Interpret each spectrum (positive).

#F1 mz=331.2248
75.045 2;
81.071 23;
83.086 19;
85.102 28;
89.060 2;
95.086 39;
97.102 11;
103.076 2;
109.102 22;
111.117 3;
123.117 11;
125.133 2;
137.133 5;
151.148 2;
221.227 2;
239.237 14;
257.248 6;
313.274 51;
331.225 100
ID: Ion formula probably C19H32NaO3+. This ion alone may not settle the call. Confidence 0.75. Observed at 10.2 min.
Peaks:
  81.071 C6H9+
  83.086 C6H11+
  85.102 C6H13+
  95.086 C7H11+
  97.102 C7H13+
  109.102 C8H13+
  111.117 C8H15+
  123.117 C9H15+
  137.133 C10H17+
  239.237 C16H31O+ (C3HNaO2 lost)
  331.225 C19H32NaO3+ precursor

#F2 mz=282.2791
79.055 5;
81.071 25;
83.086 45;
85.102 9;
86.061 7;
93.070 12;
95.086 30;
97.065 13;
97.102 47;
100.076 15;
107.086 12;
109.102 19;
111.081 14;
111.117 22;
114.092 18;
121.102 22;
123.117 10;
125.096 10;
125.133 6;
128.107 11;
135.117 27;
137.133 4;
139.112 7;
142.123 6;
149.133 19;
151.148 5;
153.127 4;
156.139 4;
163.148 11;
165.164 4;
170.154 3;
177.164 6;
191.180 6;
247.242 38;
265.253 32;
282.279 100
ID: A weak lead: FA 18:1 amide, C18H35NO, [M+H]+. Confidence 0.52. Observed at 10.3 min.
Peaks:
  79.055 C6H7+
  81.071 C6H9+
  83.086 C6H11+
  85.102 C6H13+
  86.061 C4H8NO+
  93.070 C7H9+
  95.086 C7H11+
  97.065 C6H9O+
  97.102 C7H13+
  100.076 C5H10NO+
  107.086 C8H11+
  109.102 C8H13+
  111.081 C7H11O+
  111.117 C8H15+
  114.092 C6H12NO+
  121.102 C9H13+
  123.117 C9H15+
  125.096 C8H13O+
  125.133 C9H17+
  128.107 C7H14NO+
  135.117 C10H15+
  137.133 C10H17+
  139.112 C9H15O+
  142.123 C8H16NO+
  149.133 C11H17+
  151.148 C11H19+
  153.127 C10H17O+
  156.139 C9H18NO+
  165.164 C12H21+
  170.154 C10H20NO+
  247.242 C18H31+ (H2O + NH3 lost)
  265.253 C18H33O+ (NH3 lost)
  282.279 C18H36NO+ precursor

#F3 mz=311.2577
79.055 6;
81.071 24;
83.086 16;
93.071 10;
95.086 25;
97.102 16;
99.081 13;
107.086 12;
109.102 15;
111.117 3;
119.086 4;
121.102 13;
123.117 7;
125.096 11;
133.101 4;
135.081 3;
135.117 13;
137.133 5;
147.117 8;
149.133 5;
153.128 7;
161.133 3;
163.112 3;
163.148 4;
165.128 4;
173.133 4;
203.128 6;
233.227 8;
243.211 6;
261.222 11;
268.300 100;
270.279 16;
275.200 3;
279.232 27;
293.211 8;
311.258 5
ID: The ion is C19H35O3+. Confidence 0.99. Observed at 10.3 min.
Peaks:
  79.055 C6H7+
  81.071 C6H9+
  83.086 C6H11+
  93.071 C7H9+
  95.086 C7H11+
  97.102 C7H13+
  99.081 C6H11O+
  107.086 C8H11+
  109.102 C8H13+
  121.102 C9H13+
  123.117 C9H15+
  125.096 C8H13O+
  133.101 C10H13+
  135.117 C10H15+
  137.133 C10H17+
  147.117 C11H15+
  149.133 C11H17+
  153.128 C10H17O+
  163.148 C12H19+
  233.227 C17H29+ (C2H6O3 lost)
  243.211 C18H27+ (CH8O3 lost)
  261.222 C18H29O+ (CH6O2 lost)
  279.232 C18H31O2+ (CH4O lost)
  311.258 C19H35O3+ precursor

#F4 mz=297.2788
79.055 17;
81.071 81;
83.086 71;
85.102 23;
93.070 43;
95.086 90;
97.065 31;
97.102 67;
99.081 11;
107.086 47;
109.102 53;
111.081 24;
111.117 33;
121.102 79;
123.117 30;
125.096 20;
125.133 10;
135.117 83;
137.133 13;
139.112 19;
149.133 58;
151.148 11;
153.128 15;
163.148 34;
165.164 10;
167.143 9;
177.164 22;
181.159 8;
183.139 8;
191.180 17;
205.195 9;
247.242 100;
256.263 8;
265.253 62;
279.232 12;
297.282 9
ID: Ion C19H37O2+, likely [M+H]+ of C19H36O2; structure open. Class: Fatty Acyls. Confidence 0.84. Observed at 10.4 min.
Peaks:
  79.055 C6H7+
  81.071 C6H9+
  83.086 C6H11+
  85.102 C6H13+
  93.070 C7H9+
  95.086 C7H11+
  97.065 C6H9O+
  97.102 C7H13+
  99.081 C6H11O+
  107.086 C8H11+
  109.102 C8H13+
  111.081 C7H11O+
  111.117 C8H15+
  121.102 C9H13+
  123.117 C9H15+
  125.096 C8H13O+
  125.133 C9H17+
  135.117 C10H15+
  137.133 C10H17+
  139.112 C9H15O+
  149.133 C11H17+
  151.148 C11H19+
  153.128 C10H17O+
  163.148 C12H19+
  165.164 C12H21+
  167.143 C11H19O+
  181.159 C12H21O+
  183.139 C11H19O2+
  247.242 C18H31+ (CH6O2 lost)
  265.253 C18H33O+ (CH4O lost)
  297.282 C19H37O2+ precursor

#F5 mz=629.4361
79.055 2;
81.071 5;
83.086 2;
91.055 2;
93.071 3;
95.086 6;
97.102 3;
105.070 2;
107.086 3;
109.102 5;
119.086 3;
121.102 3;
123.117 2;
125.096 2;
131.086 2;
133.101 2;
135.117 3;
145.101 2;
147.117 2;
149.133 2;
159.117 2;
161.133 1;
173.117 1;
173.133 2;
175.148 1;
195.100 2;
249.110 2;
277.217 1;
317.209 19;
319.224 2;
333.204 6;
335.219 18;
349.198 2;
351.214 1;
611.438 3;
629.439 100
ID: Ion C36H62NaO7+, likely [M+Na]+ of C36H62O7; structure open. Confidence 0.72. Observed at 10.4 min.
Peaks:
  79.055 C6H7+
  81.071 C6H9+
  83.086 C6H11+
  91.055 C7H7+
  93.071 C7H9+
  95.086 C7H11+
  97.102 C7H13+
  105.070 C8H9+
  107.086 C8H11+
  109.102 C8H13+
  119.086 C9H11+
  121.102 C9H13+
  123.117 C9H15+
  125.096 C8H13O+
  131.086 C10H11+
  133.101 C10H13+
  135.117 C10H15+
  145.101 C11H13+
  147.117 C11H15+
  149.133 C11H17+
  159.117 C12H15+
  161.133 C12H17+
  173.117 C9H17O3+
  173.133 C13H17+
  175.148 C13H19+
  195.100 C9H16NaO3+
  249.110 C12H18NaO4+
  277.217 C18H29O2+
  317.209 C18H30NaO3+
  319.224 C18H32NaO3+
  333.204 C18H30NaO4+
  335.219 C18H32NaO4+
  349.198 C18H30NaO5+
  351.214 C18H32NaO5+
  629.439 C36H62NaO7+ precursor

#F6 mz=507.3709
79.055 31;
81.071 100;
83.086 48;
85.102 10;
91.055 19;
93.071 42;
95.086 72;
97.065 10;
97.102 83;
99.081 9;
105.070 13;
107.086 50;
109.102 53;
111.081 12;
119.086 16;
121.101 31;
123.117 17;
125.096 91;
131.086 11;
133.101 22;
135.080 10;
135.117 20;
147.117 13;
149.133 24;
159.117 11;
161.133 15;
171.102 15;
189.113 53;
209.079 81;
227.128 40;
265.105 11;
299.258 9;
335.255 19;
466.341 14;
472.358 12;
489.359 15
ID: Ion formula probably C30H51O6+. Observed at 10.4 min.
Peaks:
  79.055 C6H7+
  81.071 C6H9+
  83.086 C6H11+
  85.102 C6H13+
  91.055 C7H7+
  93.071 C7H9+
  95.086 C7H11+
  97.065 C6H9O+
  97.102 C7H13+
  99.081 C6H11O+
  105.070 C8H9+
  107.086 C8H11+
  109.102 C8H13+
  111.081 C7H11O+
  119.086 C9H11+
  121.101 C9H13+
  123.117 C9H15+
  125.096 C8H13O+
  131.086 C10H11+
  133.101 C10H13+
  135.080 C9H11O+
  135.117 C10H15+
  147.117 C11H15+
  149.133 C11H17+
  159.117 C12H15+
  161.133 C12H17+
  171.102 C9H15O3+
  189.113 C9H17O4+
  227.128 C12H19O4+
  299.258 C18H35O3+
  489.359 C30H49O5+ (H2O lost)

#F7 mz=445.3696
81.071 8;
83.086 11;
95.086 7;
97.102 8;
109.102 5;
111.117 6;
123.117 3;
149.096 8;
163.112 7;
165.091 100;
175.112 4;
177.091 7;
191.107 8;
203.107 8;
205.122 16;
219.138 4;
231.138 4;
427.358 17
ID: Ion C29H49O3+, likely [M+H]+ of C29H48O3; structure open. Confidence 0.73. Observed at 10.4 min.
Chance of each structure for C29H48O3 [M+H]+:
  Cc1c(C)c2c(c(C)c1O)CC(=O)C(C)(CCCC(C)CCCC(C)CCCC(C)C)O2: 0.09
  Cc1c(C)c2c(c(C)c1O)CCC(C)(CCCC(C)CCCC(C)CCCC1(C)CO1)O2 (in silico): 0.07
  Cc1c(C)c2c(c(C)c1O)CCC(C)(CCCC(C)CCCC(C)CCC1OC1(C)C)O2 (in silico): 0.03
  none of these: 0.81
Peaks:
  81.071 C6H9+
  83.086 C6H11+
  95.086 C7H11+
  97.102 C7H13+
  109.102 C8H13+
  111.117 C8H15+
  149.096 C10H13O+
  163.112 C11H15O+
  165.091 C10H13O2+
  177.091 C11H13O2+
  191.107 C12H15O2+
  203.107 C13H15O2+
  205.122 C13H17O2+
  219.138 C14H19O2+
  427.358 C29H47O2+ (H2O lost)

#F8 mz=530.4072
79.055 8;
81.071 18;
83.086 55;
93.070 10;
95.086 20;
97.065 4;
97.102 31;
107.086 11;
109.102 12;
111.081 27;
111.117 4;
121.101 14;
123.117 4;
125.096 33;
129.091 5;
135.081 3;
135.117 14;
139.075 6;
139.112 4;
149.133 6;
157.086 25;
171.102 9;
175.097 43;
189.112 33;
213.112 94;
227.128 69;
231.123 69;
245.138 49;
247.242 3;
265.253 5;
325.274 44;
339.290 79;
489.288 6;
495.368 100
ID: Fragments with one fitting formula: 171.102 C9H15O3+, 157.086 C8H13O3+, 149.133 C11H17+, 135.117 C10H15+, 125.096 C8H13O+, 121.101 C9H13+, 111.081 C7H11O+, 109.102 C8H13+, 107.086 C8H11+, 97.102 C7H13+, 95.086 C7H11+, 93.070 C7H9+, 83.086 C6H11+, 81.071 C6H9+, 79.055 C6H7+. Tentative formulas, best first: C29H56NO7+, score 0.38. Observed at 10.5 min.

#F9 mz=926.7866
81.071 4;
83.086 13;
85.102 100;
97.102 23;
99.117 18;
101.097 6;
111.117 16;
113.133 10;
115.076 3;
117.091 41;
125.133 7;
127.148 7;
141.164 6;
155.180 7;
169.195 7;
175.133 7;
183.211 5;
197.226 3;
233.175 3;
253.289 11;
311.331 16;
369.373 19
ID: Ion formula probably C51H108NO12+. Confidence 0.62. Observed at 10.5 min.
Chance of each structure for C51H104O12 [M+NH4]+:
  CCCCCCCCCCCCCCCCCCOCC(C)OCC(C)OCC(C)OCC(C)OCC(C)OCC(C)OCC(C)OCC(C)OCC(C)OCC(C)OCC(C)O (in silico): 0.16
  none of these: 0.84
Peaks:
  83.086 C6H11+
  85.102 C6H13+
  97.102 C7H13+
  99.117 C7H15+
  101.097 C6H13O+
  111.117 C8H15+
  113.133 C8H17+
  117.091 C6H13O2+
  125.133 C9H17+
  127.148 C9H19+
  141.164 C10H21+
  155.180 C11H23+
  169.195 C12H25+
  175.133 C9H19O3+
  183.211 C13H27+
  253.289 C18H37+
  311.331 C21H43O+
  369.373 C24H49O2+

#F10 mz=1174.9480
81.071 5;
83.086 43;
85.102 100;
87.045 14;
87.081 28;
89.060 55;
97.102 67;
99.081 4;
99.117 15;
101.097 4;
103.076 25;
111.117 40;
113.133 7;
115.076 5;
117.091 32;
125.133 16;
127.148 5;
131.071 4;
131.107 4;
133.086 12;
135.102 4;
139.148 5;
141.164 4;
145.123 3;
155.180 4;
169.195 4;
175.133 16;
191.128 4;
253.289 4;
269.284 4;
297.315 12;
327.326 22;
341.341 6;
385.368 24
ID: Fragments with one fitting formula: 133.086 C6H13O3+, 127.148 C9H19+, 125.133 C9H17+, 117.091 C6H13O2+, 113.133 C8H17+, 111.117 C8H15+, 103.076 C5H11O2+, 99.117 C7H15+, 97.102 C7H13+, 89.060 C4H9O2+, 87.081 C5H11O+, 87.045 C4H7O2+, 85.102 C6H13+, 83.086 C6H11+, 81.071 C6H9+. Observed at 10.7 min.

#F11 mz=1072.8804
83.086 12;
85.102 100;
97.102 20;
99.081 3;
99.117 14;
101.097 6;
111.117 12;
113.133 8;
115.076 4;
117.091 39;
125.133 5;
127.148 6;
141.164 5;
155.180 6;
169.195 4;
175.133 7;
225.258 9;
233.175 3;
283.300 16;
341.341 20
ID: Fragments with one fitting formula: 155.180 C11H23+, 141.164 C10H21+, 127.148 C9H19+, 125.133 C9H17+, 117.091 C6H13O2+, 113.133 C8H17+, 111.117 C8H15+, 101.097 C6H13O+, 99.117 C7H15+, 97.102 C7H13+, 85.102 C6H13+, 83.086 C6H11+. Observed at 10.7 min.

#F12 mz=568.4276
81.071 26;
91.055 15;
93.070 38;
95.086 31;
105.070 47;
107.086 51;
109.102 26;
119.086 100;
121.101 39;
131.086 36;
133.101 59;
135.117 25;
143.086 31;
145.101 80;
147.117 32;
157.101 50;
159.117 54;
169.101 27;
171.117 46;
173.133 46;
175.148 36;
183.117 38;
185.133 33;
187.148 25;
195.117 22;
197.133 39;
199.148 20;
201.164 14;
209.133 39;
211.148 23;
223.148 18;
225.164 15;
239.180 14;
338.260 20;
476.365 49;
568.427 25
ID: Fragments with one fitting formula: 173.133 C13H17+, 171.117 C13H15+, 169.101 C13H13+, 159.117 C12H15+, 157.101 C12H13+, 147.117 C11H15+, 145.101 C11H13+, 143.086 C11H11+, 135.117 C10H15+, 133.101 C10H13+, 131.086 C10H11+, 121.101 C9H13+, 119.086 C9H11+, 109.102 C8H13+, 107.086 C8H11+, 105.070 C8H9+, 95.086 C7H11+, 93.070 C7H9+, 91.055 C7H7+, 81.071 C6H9+. Tentative formulas, best first: C36H59NO2P+, score 0.14. Observed at 10.8 min.

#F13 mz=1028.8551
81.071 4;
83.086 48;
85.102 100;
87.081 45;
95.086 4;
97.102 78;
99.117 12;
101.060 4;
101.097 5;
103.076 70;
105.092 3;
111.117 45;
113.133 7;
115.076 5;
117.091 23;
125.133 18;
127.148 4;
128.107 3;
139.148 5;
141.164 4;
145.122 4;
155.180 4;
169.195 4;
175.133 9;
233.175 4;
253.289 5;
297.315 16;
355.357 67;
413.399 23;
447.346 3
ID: Fragments with one fitting formula: 139.148 C10H19+, 125.133 C9H17+, 117.091 C6H13O2+, 115.076 C6H11O2+, 113.133 C8H17+, 111.117 C8H15+, 103.076 C5H11O2+, 99.117 C7H15+, 97.102 C7H13+, 87.081 C5H11O+, 85.102 C6H13+, 83.086 C6H11+. Observed at 10.8 min.

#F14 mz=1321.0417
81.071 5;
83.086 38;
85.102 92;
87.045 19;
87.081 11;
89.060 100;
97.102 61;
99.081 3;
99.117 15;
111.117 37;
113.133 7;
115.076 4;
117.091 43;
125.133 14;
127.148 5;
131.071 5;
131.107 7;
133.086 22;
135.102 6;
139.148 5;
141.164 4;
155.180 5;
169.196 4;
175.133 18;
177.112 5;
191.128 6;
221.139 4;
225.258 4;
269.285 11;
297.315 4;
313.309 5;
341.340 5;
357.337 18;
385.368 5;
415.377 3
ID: Fragments with one fitting formula: 135.102 C6H15O3+, 133.086 C6H13O3+, 131.107 C7H15O2+, 127.148 C9H19+, 125.133 C9H17+, 117.091 C6H13O2+, 113.133 C8H17+, 111.117 C8H15+, 99.117 C7H15+, 97.102 C7H13+, 89.060 C4H9O2+, 87.081 C5H11O+, 87.045 C4H7O2+, 85.102 C6H13+, 83.086 C6H11+. Observed at 10.9 min.

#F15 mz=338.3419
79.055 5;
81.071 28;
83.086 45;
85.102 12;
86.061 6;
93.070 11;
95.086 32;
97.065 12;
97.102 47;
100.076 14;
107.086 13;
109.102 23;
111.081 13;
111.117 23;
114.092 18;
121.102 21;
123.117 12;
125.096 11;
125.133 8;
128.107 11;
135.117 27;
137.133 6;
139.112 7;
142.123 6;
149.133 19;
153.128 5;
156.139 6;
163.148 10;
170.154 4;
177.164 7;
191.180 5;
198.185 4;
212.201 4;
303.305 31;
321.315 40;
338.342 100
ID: Ion C22H44NO+, likely [M+H]+ of C22H43NO; structure open. Confidence 0.98. Observed at 11.0 min.
Peaks:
  79.055 C6H7+
  81.071 C6H9+
  83.086 C6H11+
  85.102 C6H13+
  86.061 C4H8NO+
  93.070 C7H9+
  95.086 C7H11+
  97.065 C6H9O+
  97.102 C7H13+
  100.076 C5H10NO+
  107.086 C8H11+
  109.102 C8H13+
  111.081 C7H11O+
  111.117 C8H15+
  114.092 C6H12NO+
  121.102 C9H13+
  123.117 C9H15+
  125.096 C8H13O+
  125.133 C9H17+
  128.107 C7H14NO+
  135.117 C10H15+
  137.133 C10H17+
  139.112 C9H15O+
  142.123 C8H16NO+
  149.133 C11H17+
  153.128 C10H17O+
  156.139 C9H18NO+
  163.148 C12H19+
  170.154 C10H20NO+
  177.164 C13H21+
  198.185 C12H24NO+
  212.201 C13H26NO+
  303.305 C22H39+ (H2O + NH3 lost)
  321.315 C22H41O+ (NH3 lost)
  338.342 C22H44NO+ precursor

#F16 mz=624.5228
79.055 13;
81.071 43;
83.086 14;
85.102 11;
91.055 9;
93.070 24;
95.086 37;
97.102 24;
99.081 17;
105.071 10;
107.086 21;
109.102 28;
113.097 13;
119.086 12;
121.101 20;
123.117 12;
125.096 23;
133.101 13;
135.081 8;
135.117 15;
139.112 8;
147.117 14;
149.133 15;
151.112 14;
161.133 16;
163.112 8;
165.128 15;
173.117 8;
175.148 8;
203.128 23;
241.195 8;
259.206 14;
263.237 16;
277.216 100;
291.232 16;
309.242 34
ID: Ion C37H70NO6+, likely [M+NH4]+ of C37H66O6; structure open. Confidence 0.74. Observed at 11.0 min.
Peaks:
  79.055 C6H7+
  81.071 C6H9+
  83.086 C6H11+
  85.102 C6H13+
  91.055 C7H7+
  93.070 C7H9+
  95.086 C7H11+
  97.102 C7H13+
  99.081 C6H11O+
  105.071 C8H9+
  107.086 C8H11+
  109.102 C8H13+
  113.097 C7H13O+
  119.086 C9H11+
  121.101 C9H13+
  123.117 C9H15+
  125.096 C8H13O+
  133.101 C10H13+
  135.081 C9H11O+
  135.117 C10H15+
  139.112 C9H15O+
  147.117 C11H15+
  149.133 C11H17+
  151.112 C10H15O+
  161.133 C12H17+
  163.112 C11H15O+
  165.128 C11H17O+
  173.117 C9H17O3+
  175.148 C13H19+
  203.128 C10H19O4+
  241.195 C18H25+
  259.206 C18H27O+
  263.237 C18H31O+
  277.216 C18H29O2+
  291.232 C19H31O2+
  309.242 C19H33O3+

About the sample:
Organism or sample type: Mus musculus
MS platform: Q Exactive
Study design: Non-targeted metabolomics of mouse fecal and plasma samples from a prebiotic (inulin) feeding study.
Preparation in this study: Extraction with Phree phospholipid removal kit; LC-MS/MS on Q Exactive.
Treatment: inulin prebiotic
Extract: Phree phospholipid removal kit
Dataset: Plasma and Fecal Samples
Keywords: metabolomics, plasma
